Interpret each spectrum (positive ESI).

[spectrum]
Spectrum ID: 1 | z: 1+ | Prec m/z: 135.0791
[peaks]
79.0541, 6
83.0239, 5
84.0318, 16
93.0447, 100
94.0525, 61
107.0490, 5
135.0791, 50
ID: By mass alone: 107.0490 C7H7O+, 93.0447 C5H5N2+, 79.0541 C6H7+. It comes off at 1.0 min.

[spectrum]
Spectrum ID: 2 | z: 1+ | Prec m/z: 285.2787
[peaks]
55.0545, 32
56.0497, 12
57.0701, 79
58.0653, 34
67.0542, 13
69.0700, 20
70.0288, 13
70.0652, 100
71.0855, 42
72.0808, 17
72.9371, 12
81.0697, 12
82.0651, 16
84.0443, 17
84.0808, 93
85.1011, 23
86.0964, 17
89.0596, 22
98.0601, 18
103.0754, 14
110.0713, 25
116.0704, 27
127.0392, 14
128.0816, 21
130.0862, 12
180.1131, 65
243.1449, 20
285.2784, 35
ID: By mass alone: 103.0754 C5H11O2+, 89.0596 C4H9O2+, 85.1011 C6H13+, 84.0808 C5H10N+, 84.0443 C4H6NO+, 82.0651 C5H8N+, 81.0697 C6H9+, 72.0808 C4H10N+, 71.0855 C5H11+, 70.0652 C4H8N+, 70.0288 C3H4NO+, 69.0700 C5H9+, 67.0542 C5H7+, 58.0653 C3H8N+, 57.0701 C4H9+, 56.0497 C3H6N+, 55.0545 C4H7+. Commonly read as 89.0596 (polyethylene glycol unit), 84.0808 (lysine or pipecolate immonium), 84.0443 (glutamate or glutamine fragment), though other structures fit. It comes off at 1.0 min.

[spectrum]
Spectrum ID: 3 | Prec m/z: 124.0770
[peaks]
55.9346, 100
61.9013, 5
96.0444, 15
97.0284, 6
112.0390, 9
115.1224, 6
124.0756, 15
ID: Likely formula C7H9NO ([M+H]+, ion C7H10NO+). It comes off at 1.0 min.

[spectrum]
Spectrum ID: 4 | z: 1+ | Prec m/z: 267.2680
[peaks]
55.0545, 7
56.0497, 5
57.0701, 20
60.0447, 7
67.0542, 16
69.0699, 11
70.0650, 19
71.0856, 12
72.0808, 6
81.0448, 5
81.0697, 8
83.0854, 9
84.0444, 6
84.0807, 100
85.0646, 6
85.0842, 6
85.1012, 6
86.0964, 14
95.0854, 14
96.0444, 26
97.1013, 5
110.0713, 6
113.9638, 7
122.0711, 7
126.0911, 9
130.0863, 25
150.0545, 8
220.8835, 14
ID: By mass alone: 95.0854 C7H11+, 85.1012 C6H13+, 85.0646 C5H9O+, 83.0854 C6H11+, 81.0697 C6H9+, 71.0856 C5H11+, 69.0699 C5H9+, 67.0542 C5H7+, 60.0447 C2H6NO+, 57.0701 C4H9+, 55.0545 C4H7+. It comes off at 1.0 min.

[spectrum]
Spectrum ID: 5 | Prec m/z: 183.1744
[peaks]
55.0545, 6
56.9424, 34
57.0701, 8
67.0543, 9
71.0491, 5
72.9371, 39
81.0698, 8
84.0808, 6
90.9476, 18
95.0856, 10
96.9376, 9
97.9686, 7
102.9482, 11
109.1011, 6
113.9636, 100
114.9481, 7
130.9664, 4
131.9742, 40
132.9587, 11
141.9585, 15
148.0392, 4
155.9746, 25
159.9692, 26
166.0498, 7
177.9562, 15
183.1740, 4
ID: Likely formula C12H22O ([M+H]+, ion C12H23O+). Some main peaks are unassigned, so the spectrum may be mixed. It comes off at 1.0 min.

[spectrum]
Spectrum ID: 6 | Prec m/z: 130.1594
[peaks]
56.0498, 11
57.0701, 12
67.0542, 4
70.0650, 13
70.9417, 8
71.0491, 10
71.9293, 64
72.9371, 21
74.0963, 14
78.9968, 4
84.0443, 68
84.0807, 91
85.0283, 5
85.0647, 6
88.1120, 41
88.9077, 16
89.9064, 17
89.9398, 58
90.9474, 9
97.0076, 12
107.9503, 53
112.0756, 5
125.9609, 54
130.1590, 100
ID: Composition C8H20N+; not identified further. Some main peaks are unassigned, so the spectrum may be mixed. It comes off at 1.1 min.

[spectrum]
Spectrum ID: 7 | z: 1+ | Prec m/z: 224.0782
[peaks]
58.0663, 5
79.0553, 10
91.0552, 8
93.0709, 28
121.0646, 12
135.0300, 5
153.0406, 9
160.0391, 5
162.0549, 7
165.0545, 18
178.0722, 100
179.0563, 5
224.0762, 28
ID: Likely formula C8H9N5O3 ([M+H]+, ion C8H10N5O3+). This scan alone may not settle the call. Estimated probability 0.91. It comes off at 1.1 min.
Structure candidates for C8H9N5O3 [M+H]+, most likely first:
  44% 2-[(6-oxo-1,7-dihydropurin-2-yl)amino]propanoic acid, CC(Nc1nc2nc[nH]c2c(=O)[nH]1)C(=O)O
  4% CC1(O)Nc2nc3nc[nH]c3c(=O)n2C1O
  52% other
Peaks:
  224.0762 precursor
  179.0563 C7H7N4O2+ loss of CH3NO
  178.0722 C7H8N5O+ loss of CH2O2
  153.0406 C5H5N4O2+ loss of C3H5NO
  135.0300 C5H3N4O+ loss of C3H7NO2

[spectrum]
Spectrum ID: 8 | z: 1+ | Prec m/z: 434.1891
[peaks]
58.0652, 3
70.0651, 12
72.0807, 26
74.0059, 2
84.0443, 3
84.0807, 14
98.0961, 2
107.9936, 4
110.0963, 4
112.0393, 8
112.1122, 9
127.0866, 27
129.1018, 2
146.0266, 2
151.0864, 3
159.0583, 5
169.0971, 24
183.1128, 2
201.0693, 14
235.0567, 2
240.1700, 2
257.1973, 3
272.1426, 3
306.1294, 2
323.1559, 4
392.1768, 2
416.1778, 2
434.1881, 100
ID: Tentative composition C17H32N5O4S2+. Estimated probability 0.64. It comes off at 1.1 min.
Peaks:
  434.1881 precursor
  416.1778 C17H30N5O3S2+ loss of H2O
  392.1768 C15H30N5O3S2+ loss of C2H2O
  323.1559 C12H27N4O2S2+
  306.1294 C12H24N3O2S2+
  272.1426 C12H22N3O2S+
  257.1973 C12H25N4O2+
  240.1700 C12H22N3O2+
  183.1128 C9H15N2O2+
  169.0971 C8H13N2O2+
  159.0583 C6H11N2OS+
  151.0864 C8H11N2O+
  146.0266 C5H8NO2S+
  129.1018 C6H13N2O+
  127.0866 C6H11N2O+
  112.1122 C7H14N+
  112.0393 C5H6NO2+
  110.0963 C7H12N+
  107.9936 C2H6NS2+
  98.0961 C6H12N+
  84.0807 C5H10N+
  84.0443 C4H6NO+
  74.0059 C2H4NS+
  72.0807 C4H10N+
  70.0651 C4H8N+
  58.0652 C3H8N+

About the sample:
Species: Mus musculus
Instrument: Q Exactive
Study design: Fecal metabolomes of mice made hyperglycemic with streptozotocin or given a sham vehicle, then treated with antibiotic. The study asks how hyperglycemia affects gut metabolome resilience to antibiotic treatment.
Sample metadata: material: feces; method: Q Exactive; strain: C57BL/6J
Dataset: Hyperglycemic Gut Antibiotic Resilience
Tags: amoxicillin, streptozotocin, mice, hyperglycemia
